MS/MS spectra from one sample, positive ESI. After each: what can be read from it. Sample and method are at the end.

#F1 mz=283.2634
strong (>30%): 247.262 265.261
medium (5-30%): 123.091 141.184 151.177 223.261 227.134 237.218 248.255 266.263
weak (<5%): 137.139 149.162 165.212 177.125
The ion is C18H35O2+. This scan alone may not settle the call. Much of the strong signal is not assigned to this ion. RT = 17.9 min

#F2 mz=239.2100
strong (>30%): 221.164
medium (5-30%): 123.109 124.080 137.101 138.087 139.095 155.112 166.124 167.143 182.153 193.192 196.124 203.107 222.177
The ion is C14H27N2O+. This scan alone may not settle the call. Much of the strong signal is not assigned to this ion. RT = 17.9 min

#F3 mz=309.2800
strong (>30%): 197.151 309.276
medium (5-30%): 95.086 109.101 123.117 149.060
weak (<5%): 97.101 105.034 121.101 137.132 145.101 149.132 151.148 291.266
Low-mass fragments fit 151.148 C11H19+, 137.132 C10H17+, 123.117 C9H15+, 109.101 C8H13+, 95.086 C7H11+. RT = 17.9 min

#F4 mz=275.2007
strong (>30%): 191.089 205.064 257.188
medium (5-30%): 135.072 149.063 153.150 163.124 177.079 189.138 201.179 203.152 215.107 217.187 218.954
Ion formula probably C18H27O2+. Much of the strong signal is not assigned to this ion. RT = 18.1 min

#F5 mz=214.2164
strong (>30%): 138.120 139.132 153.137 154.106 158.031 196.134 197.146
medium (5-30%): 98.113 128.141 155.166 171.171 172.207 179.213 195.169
Ion formula probably C13H28NO+. This scan alone may not settle the call. Much of the strong signal is not assigned to this ion. RT = 18.1 min

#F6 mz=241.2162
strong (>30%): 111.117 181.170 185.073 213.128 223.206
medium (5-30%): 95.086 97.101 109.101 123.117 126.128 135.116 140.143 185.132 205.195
Mass differences fit H2O to 223.206, 2 H2O to 205.195. Low-mass fragments fit 123.117 C9H15+, 111.117 C8H15+, 109.101 C8H13+, 97.101 C7H13+, 95.086 C7H11+. RT = 18.1 min

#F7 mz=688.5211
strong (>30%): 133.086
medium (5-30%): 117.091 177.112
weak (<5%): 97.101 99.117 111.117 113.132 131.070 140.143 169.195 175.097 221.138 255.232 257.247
[M+NH4]+ of C34H70O12; a weak lead is CCCCCCCCCCCCOCCOCCOCCOCCOCCOCCOCCOCCOCCOCCOCCO or something close to it. Class: Organooxygen compounds. Confidence 0.69. RT = 18.2 min.
Chance of each structure for C34H70O12 [M+NH4]+: 0.69 CCCCCCCCCCCCOCCOCCOCCOCCOCCOCCOCCOCCOCCOCCOCCO | 0.31 something else

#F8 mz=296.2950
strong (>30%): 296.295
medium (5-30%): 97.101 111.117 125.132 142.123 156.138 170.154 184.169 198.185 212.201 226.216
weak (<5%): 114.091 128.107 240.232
Main product ions: 212.201 C13H26NO+, 184.169 C11H22NO+, 170.154 C10H20NO+, 156.138 C9H18NO+, 111.117 C8H15+, 97.101 C7H13+. Likely formula C19H37NO ([M+H]+, ion C19H38NO+). Confidence 0.96. RT = 18.2 min

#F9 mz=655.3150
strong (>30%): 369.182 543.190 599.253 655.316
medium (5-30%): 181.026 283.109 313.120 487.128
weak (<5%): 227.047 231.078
Formula candidates: C40H44N2NaO5+ 0.22. Mass differences fit C4H8 to 599.253. RT = 18.2 min

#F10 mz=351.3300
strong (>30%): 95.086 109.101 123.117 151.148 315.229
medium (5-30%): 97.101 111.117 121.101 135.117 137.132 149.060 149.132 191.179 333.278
Low-mass fragments fit 151.148 C11H19+, 137.132 C10H17+, 123.117 C9H15+, 109.101 C8H13+, 95.086 C7H11+. RT = 18.4 min

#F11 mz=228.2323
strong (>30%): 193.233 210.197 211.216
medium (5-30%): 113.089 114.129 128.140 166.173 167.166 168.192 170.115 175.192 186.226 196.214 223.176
Ion formula probably C14H30NO+. Much of the strong signal is not assigned to this ion. RT = 18.4 min

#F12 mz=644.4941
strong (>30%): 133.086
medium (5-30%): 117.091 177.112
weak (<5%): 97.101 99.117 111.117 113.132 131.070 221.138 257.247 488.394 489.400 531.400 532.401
Peaks explained: 177.112 C8H17O4+, 133.086 C6H13O3+. [M+NH4]+ of C32H66O11; a weak lead is CCCCCCCCCCCCOCCOCCOCCOCCOCCOCCOCCOCCOCCOCCO or something close to it. Class: Organooxygen compounds. Confidence 0.70. RT = 18.4 min.
Chance of each structure for C32H66O11 [M+NH4]+: 0.70 CCCCCCCCCCCCOCCOCCOCCOCCOCCOCCOCCOCCOCCOCCO | 0.30 something else

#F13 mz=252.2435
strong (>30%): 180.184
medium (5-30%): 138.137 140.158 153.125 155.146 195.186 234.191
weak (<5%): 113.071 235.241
The ion is C15H30N3+. This scan alone may not settle the call. Much of the strong signal is not assigned to this ion. RT = 18.5 min

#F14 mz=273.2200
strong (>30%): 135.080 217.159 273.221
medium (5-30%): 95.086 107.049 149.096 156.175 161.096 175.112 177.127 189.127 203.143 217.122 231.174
Likely formula C19H28O ([M+H]+, ion C19H29O+). Class: Prenol lipids. Confidence 0.83. RT = 18.5 min

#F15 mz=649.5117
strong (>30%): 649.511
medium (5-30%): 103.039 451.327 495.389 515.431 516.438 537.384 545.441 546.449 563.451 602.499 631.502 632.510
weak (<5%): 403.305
Mass differences fit H2O to 631.502. Low-mass fragments fit 103.039 C4H7O3+. RT = 18.5 min

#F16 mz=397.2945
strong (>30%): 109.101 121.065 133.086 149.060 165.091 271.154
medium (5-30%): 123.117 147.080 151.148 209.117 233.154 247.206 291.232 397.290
Peaks explained: 271.154 C14H23O5+, 209.117 C12H17O3+, 165.091 C10H13O2+, 149.060 C9H9O2+, 121.065 C8H9O+, 109.101 C8H13+. [M+H]+ of C23H40O5; a weak lead is nonoxynol 4, CCCCCCCCCc1ccc(OCCOCCOCCOCCO)cc1 or something close to it. Confidence 0.51. RT = 18.5 min.
Chance of each structure for C23H40O5 [M+H]+: 0.09 nonoxynol 4, CCCCCCCCCc1ccc(OCCOCCOCCOCCO)cc1 | 0.06 CCCCCCC(C)(C)c1ccc(OCCOCCOCCOCCO)cc1 | 0.85 something else

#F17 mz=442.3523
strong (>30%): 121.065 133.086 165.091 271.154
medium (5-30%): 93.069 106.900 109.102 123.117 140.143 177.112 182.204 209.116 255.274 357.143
Likely formula C25H44O5 ([M+NH4]+, ion C25H48NO5+). Confidence 0.89. RT = 18.6 min

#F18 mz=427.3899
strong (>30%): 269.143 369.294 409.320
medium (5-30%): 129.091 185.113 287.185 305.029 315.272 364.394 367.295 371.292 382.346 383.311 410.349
Ion formula probably C25H51N2O3+. This scan alone may not settle the call. Much of the strong signal is not assigned to this ion. RT = 18.6 min

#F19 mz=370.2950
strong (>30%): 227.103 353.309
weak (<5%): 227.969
The ion is C21H40NO4+. This scan alone may not settle the call. Much of the strong signal is not assigned to this ion. RT = 18.7 min

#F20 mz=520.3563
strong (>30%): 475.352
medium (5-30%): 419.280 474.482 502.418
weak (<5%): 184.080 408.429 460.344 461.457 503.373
Ion formula probably C30H51NO4P+. This scan alone may not settle the call. Much of the strong signal is not assigned to this ion. RT = 18.8 min

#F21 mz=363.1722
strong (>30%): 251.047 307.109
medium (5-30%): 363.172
Likely formula C20H27O4P ([M+H]+, ion C20H28O4P+). Class: Organic phosphoric acids and derivatives. Confidence 0.72. RT = 18.8 min.
Chance of each structure for C20H27O4P [M+H]+: 0.28 bis(4-tert-butylphenyl) hydrogen phosphate, CC(C)(C)c1ccc(OP(=O)(O)Oc2ccc(C(C)(C)C)cc2)cc1 | 0.08 bis(2-tert-butylphenyl) hydrogen phosphate, CC(C)(C)c1ccccc1OP(=O)(O)Oc1ccccc1C(C)(C)C | 0.64 something else

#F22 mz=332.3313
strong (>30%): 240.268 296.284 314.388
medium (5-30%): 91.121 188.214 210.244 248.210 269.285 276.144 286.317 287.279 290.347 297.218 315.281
[M]+ of C23H42N; a weak lead is Benzyl-dimethyl-tetradecylammonium, CCCCCCCCCCCCCC[N+](C)(C)Cc1ccccc1 or something close to it. RT = 18.9 min

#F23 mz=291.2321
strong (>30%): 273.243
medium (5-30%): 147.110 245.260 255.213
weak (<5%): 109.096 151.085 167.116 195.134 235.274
The ion is C19H31O2+. This scan alone may not settle the call. Much of the strong signal is not assigned to this ion. RT = 18.9 min

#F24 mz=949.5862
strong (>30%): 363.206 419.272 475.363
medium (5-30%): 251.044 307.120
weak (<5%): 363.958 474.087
Ion formula probably C56H87O8P2+. This scan alone may not settle the call. Confidence 0.74. RT = 19.0 min.
Chance of each structure for C28H43O4P [2M+H]+: 0.29 bis(2,4-ditert-butylphenyl) hydrogen phosphate, CC(C)(C)c1ccc(OP(=O)(O)Oc2ccc(C(C)(C)C)cc2C(C)(C)C)c(C(C)(C)C)c1 | 0.03 bis(2,6-ditert-butylphenyl) hydrogen phosphate, CC(C)(C)c1cccc(C(C)(C)C)c1OP(=O)(O)Oc1c(C(C)(C)C)cccc1C(C)(C)C | 0.68 something else

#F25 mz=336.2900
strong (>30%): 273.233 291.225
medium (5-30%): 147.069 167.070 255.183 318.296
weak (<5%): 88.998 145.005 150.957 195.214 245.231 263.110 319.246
Ion formula probably C21H38NO2+. This scan alone may not settle the call. Much of the strong signal is not assigned to this ion. RT = 19.0 min

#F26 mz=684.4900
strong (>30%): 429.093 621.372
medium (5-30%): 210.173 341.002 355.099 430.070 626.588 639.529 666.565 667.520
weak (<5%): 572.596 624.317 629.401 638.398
Likely siloxane background ion. This scan alone may not settle the call. Confidence 0.93. RT = 19.0 min

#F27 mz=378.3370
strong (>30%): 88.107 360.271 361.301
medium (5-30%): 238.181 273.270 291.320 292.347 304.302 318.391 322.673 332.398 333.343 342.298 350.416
Ion formula probably C24H44NO2+. This scan alone may not settle the call. Much of the strong signal is not assigned to this ion. RT = 19.1 min

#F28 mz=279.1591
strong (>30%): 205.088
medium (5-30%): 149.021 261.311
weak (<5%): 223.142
The ion is C16H23O4+. This scan alone may not settle the call. RT = 19.2 min

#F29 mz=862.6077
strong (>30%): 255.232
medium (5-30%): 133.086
Main product ions: 255.232 C16H31O2+, 133.086 C6H13O3+. Likely CCCCCCCCCCCCCC(=O)OCCOCCOCCOCCOCCOCCOCCOCCOCCOCCOCCOCCOCCOCCO or a close isomer (C42H84O16, [M+NH4]+). Class: Fatty Acyls. Confidence 0.76. RT = 19.3 min.
Chance of each structure for C42H84O16 [M+NH4]+: 0.76 CCCCCCCCCCCCCC(=O)OCCOCCOCCOCCOCCOCCOCCOCCOCCOCCOCCOCCOCCOCCO | 0.24 something else

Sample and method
Organism: Homo sapiens
Acquired on: LTQ Orbitrap Velos
Study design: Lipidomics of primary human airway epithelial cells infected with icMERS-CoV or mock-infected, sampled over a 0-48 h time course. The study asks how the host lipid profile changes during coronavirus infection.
Run details: time: 36 h; material: primary human airway epithelial cells; treatment: mock infection; method: lipidomics LC-MS/MS positive mode, HSS T3 column, LTQ Orbitrap Velos
Dataset: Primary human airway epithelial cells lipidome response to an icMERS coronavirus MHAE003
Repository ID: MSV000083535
